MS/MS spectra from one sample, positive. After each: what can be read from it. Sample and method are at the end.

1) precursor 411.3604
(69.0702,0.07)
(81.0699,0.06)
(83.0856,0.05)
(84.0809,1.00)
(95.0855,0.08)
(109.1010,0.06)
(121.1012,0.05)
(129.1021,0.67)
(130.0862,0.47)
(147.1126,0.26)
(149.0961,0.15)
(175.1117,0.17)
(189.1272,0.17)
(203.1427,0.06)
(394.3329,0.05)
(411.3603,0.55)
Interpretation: By mass alone: 149.0961 C10H13O+, 147.1126 C6H15N2O2+, 130.0862 C6H12NO2+, 129.1021 C6H13N2O+, 109.1010 C8H13+, 95.0855 C7H11+, 84.0809 C5H10N+, 83.0856 C6H11+, 81.0699 C6H9+, 69.0702 C5H9+. Often a marker: 84.0809 (lysine or pipecolate immonium); isomers are possible. Retention 6.2 min.

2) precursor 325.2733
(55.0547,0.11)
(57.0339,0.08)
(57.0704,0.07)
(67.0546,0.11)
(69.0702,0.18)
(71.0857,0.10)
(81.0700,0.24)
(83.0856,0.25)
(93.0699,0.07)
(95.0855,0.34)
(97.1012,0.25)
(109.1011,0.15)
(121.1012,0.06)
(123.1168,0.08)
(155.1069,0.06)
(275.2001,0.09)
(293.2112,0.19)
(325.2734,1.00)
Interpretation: Likely formula C20H38O4 ([M+H-H2O]+, ion C20H37O3+). Likely class: Glycerolipids. (p = 0.88). Retention 6.2 min.
Annotated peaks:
  m/z 55.0547 C4H7+
  m/z 57.0339 C3H5O+
  m/z 57.0704 C4H9+
  m/z 67.0546 C5H7+
  m/z 69.0702 C5H9+
  m/z 71.0857 C5H11+
  m/z 81.0700 C6H9+
  m/z 83.0856 C6H11+
  m/z 93.0699 C7H9+
  m/z 95.0855 C7H11+
  m/z 97.1012 C7H13+
  m/z 109.1011 C8H13+
  m/z 123.1168 C9H15+
  m/z 155.1069 C9H15O2+
  m/z 325.2734 C20H37O3+ (precursor)

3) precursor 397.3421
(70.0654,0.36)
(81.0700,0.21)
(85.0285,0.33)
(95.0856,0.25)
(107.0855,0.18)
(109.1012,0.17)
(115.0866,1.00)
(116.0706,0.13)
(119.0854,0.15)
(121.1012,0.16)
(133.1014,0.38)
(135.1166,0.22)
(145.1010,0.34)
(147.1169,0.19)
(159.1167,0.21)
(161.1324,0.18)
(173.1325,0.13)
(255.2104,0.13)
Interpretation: A weak lead: FA 17:1 amide of lysine, C23H44N2O3, [M+H]+. A better scan would help confirm this. (p = 0.62). Retention 6.2 min.
Annotated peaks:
  m/z 70.0654 C4H8N+
  m/z 81.0700 C6H9+
  m/z 85.0285 C4H5O2+
  m/z 95.0856 C7H11+
  m/z 107.0855 C8H11+
  m/z 109.1012 C8H13+
  m/z 115.0866 C5H11N2O+
  m/z 116.0706 C5H10NO2+
  m/z 119.0854 C9H11+
  m/z 133.1014 C10H13+
  m/z 145.1010 C11H13+
  m/z 147.1169 C11H15+
  m/z 159.1167 C12H15+
  m/z 161.1324 C12H17+
  m/z 173.1325 C13H17+

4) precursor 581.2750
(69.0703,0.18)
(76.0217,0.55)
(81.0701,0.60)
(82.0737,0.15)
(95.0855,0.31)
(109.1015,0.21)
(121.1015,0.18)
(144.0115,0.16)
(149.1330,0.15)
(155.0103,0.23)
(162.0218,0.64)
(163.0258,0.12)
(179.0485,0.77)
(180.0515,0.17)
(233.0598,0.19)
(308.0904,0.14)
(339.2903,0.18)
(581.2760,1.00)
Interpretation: By mass alone: 109.1015 C8H13+, 95.0855 C7H11+, 81.0701 C6H9+, 69.0703 C5H9+. Retention 6.2 min.

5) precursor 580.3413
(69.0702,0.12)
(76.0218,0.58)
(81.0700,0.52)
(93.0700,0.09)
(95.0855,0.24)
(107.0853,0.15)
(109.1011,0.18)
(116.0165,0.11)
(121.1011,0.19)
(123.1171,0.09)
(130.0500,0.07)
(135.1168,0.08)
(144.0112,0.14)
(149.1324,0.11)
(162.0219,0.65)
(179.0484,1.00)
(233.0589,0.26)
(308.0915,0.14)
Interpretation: Likely formula C30H49N3O6S ([M+H]+, ion C30H50N3O6S+). Likely class: Carboxylic acids and derivatives. (p = 0.89). Retention 6.2 min.
Annotated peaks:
  m/z 69.0702 C5H9+
  m/z 76.0218 C2H6NS+
  m/z 81.0700 C6H9+
  m/z 93.0700 C7H9+
  m/z 95.0855 C7H11+
  m/z 107.0853 C8H11+
  m/z 109.1011 C8H13+
  m/z 116.0165 C4H6NOS+
  m/z 123.1171 C9H15+
  m/z 130.0500 C5H8NO3+
  m/z 144.0112 C5H6NO2S+
  m/z 149.1324 C11H17+
  m/z 162.0219 C5H8NO3S+
Possible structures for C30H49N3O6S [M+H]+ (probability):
  CC(C)=CCCC(C)=CCCC(C)=CCCC(C)=CCSCC(NC(=O)CCC(N)C(=O)O)C(=O)NCC(=O)O: 0.47
  CC(C)=CCCC(C)=CCCC(C)=CCCC(C)=CCNC(CCC(=O)NC(CS)C(=O)NCC(=O)O)C(=O)O: 0.14
  not listed: 0.39

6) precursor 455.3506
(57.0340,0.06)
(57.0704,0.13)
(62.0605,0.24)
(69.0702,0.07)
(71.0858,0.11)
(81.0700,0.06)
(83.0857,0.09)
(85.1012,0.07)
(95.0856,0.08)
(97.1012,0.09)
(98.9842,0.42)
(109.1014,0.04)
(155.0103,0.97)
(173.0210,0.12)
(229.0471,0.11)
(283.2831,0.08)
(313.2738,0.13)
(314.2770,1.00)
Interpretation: Tentative composition C30H47O3+. A better scan would help confirm this. Much of the strong signal is not assigned to this ion. Retention 6.2 min.

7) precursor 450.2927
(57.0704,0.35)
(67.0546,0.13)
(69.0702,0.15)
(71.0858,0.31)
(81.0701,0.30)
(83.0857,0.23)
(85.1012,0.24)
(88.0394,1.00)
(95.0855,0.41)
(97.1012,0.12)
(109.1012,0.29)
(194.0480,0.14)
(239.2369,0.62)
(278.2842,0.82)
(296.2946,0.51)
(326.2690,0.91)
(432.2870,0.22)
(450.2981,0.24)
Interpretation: By mass alone: 109.1012 C8H13+, 97.1012 C7H13+, 95.0855 C7H11+, 88.0394 C3H6NO2+, 85.1012 C6H13+, 83.0857 C6H11+, 81.0701 C6H9+, 71.0858 C5H11+, 69.0702 C5H9+, 67.0546 C5H7+. Retention 6.2 min.

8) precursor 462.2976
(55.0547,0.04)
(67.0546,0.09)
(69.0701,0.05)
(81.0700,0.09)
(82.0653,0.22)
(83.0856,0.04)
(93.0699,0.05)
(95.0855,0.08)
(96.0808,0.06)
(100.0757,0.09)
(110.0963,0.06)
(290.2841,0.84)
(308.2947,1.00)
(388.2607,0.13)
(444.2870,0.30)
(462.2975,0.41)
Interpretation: Likely the lipid LPE O-18:3 (C23H44NO6P, [M+H]+). (p = 0.83). Retention 6.2 min.
Annotated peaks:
  m/z 55.0547 C4H7+
  m/z 67.0546 C5H7+
  m/z 69.0701 C5H9+
  m/z 81.0700 C6H9+
  m/z 82.0653 C5H8N+
  m/z 83.0856 C6H11+
  m/z 93.0699 C7H9+
  m/z 95.0855 C7H11+
  m/z 96.0808 C6H10N+
  m/z 100.0757 C5H10NO+
  m/z 110.0963 C7H12N+
  m/z 290.2841 C20H36N+
  m/z 308.2947 C20H38NO+
  m/z 388.2607 C20H39NO4P+ (C3H6O2 lost)
  m/z 444.2870 C23H43NO5P+ (H2O lost)
  m/z 462.2975 C23H45NO6P+ (precursor)

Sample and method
Source given for the study: environmental samples
Mass spectrometer: Q Exactive
Sample: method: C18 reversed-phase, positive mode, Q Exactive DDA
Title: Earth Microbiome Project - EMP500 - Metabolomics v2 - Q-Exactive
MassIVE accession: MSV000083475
